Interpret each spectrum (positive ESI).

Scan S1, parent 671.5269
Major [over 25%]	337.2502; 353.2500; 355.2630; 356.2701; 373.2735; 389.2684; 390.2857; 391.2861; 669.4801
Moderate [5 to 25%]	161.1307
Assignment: Best ion formula, uncertain: C42H71O6+. This scan alone may not settle the call. Retention time: 12.2 min.

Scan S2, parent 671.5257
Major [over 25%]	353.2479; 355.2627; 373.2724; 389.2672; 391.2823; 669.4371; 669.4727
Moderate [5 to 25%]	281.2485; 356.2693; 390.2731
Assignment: Best ion formula, uncertain: C42H71O6+. Estimated probability 0.83. Retention time: 12.2 min.

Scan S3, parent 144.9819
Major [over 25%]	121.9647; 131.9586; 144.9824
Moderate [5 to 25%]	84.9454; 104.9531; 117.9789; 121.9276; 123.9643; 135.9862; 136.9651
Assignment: Reads as inorganic or metal-containing ion. Estimated probability 0.80. Retention time: 12.3 min.

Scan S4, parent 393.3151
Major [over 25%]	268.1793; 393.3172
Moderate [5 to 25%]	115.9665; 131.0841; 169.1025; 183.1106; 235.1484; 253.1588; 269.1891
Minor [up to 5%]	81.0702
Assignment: Low-mass fragments fit 81.0702 C6H9+. Retention time: 12.3 min.

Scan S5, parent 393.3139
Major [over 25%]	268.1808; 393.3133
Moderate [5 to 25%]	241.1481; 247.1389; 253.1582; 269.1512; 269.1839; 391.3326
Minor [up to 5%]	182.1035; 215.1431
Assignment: Best ion formula, uncertain: C28H41O+. This scan alone may not settle the call. Retention time: 12.3 min.

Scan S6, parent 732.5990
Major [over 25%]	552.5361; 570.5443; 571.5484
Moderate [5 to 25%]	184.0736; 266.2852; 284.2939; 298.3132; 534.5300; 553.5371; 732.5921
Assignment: Precursor loses C6H10O5 to 570.5443, C6H12O6 to 552.5361. Retention time: 12.3 min.

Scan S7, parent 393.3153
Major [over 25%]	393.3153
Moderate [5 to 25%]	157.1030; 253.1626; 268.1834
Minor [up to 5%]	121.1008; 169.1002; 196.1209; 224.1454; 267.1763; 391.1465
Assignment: Best ion formula, uncertain: C28H41O+. This scan alone may not settle the call. Retention time: 12.3 min.

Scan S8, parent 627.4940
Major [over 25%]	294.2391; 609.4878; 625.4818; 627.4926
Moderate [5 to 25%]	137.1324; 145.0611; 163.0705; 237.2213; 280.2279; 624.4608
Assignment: Composition C35H67N2O7+; not identified further. This scan alone may not settle the call. Retention time: 12.3 min.

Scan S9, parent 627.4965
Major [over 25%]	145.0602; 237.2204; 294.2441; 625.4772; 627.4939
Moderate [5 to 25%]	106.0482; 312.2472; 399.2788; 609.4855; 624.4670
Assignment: Precursor loses H2O to 609.4855. Best ion formula, uncertain: C35H67N2O7+. This scan alone may not settle the call. Retention time: 12.4 min.

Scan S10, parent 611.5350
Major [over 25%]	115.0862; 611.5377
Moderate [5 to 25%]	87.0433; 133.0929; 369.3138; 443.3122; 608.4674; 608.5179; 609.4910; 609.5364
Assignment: Assigned ions: 115.0862 C5H11N2O+, 87.0433 C4H7O2+. Best ion formula, uncertain: C36H71N2O5+. Retention time: 12.4 min.

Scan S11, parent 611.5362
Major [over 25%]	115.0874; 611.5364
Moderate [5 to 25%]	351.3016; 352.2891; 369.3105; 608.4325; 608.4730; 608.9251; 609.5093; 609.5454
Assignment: Best ion formula, uncertain: C36H71N2O5+. This scan alone may not settle the call. Retention time: 12.4 min.

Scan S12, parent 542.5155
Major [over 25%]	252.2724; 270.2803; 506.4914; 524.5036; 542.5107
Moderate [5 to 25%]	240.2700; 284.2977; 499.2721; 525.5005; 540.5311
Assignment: Precursor loses H2O to 524.5036. Peaks explained: 524.5036 C33H66NO3+, 506.4914 C33H64NO2+. Best ion formula, uncertain: C33H68NO4+. Retention time: 12.4 min.

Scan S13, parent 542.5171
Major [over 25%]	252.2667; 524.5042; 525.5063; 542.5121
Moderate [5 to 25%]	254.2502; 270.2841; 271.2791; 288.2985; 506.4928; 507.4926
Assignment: Precursor loses H2O to 524.5042. Retention time: 12.4 min.

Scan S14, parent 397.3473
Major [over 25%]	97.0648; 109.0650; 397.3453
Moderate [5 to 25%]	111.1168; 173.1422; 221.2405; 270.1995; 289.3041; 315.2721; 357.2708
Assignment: Low-mass fragments fit 111.1168 C8H15+, 109.0650 C7H9O+, 97.0648 C6H9O+. Formula candidates: C28H45O+, score 0.15. Retention time: 12.4 min.

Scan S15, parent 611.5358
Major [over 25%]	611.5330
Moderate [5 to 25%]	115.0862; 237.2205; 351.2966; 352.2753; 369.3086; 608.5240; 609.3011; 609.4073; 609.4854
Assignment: Best ion formula, uncertain: C36H71N2O5+. This scan alone may not settle the call. Retention time: 12.5 min.

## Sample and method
Organism or sample type: Mus musculus
MS platform: Bruker impact HD (Q-TOF)
Preparation in this study: Untargeted LC-MS/MS on a Bruker impact HD Q-TOF of extracts from maternal and fetal tissues, serum, urine, feces and cecal content.
Time: embryonic day 17.5
Material: feces
Data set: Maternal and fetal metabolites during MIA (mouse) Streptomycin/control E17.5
